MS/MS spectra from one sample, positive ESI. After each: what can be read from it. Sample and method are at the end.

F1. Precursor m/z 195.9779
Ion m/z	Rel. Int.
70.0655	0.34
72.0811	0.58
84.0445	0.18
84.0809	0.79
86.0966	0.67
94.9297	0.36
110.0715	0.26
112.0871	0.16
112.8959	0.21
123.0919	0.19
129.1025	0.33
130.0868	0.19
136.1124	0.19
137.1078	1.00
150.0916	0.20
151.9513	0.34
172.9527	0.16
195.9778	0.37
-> No annotation. RT 0.3 min.

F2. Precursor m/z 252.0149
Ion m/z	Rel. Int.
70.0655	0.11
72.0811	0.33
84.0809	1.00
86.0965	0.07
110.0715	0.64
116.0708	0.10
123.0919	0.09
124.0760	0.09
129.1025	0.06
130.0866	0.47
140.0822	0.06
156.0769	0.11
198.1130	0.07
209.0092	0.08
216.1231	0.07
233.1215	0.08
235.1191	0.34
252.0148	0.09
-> Unknown. RT 0.3 min.

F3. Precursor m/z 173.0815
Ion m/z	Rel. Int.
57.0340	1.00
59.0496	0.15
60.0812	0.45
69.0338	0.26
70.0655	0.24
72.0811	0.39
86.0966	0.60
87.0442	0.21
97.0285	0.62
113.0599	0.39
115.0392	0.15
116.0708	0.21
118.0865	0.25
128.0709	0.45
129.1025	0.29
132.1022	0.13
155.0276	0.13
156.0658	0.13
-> Neutral losses: C2H4O2 to 113.0599. Fragments with one fitting formula: 128.0709 C6H10NO2+, 116.0708 C5H10NO2+, 113.0599 C6H9O2+, 97.0285 C5H5O2+, 87.0442 C4H7O2+, 70.0655 C4H8N+, 69.0338 C4H5O+, 57.0340 C3H5O+. Commonly read as 70.0655 (proline immonium), though other structures fit. RT 0.4 min.

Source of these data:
Source: Homo sapiens
Instrument: Q Exactive
Preparation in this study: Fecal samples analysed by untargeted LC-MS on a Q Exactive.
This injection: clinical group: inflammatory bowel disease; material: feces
Study: IBD Stool Samples Metabolomics
Tags: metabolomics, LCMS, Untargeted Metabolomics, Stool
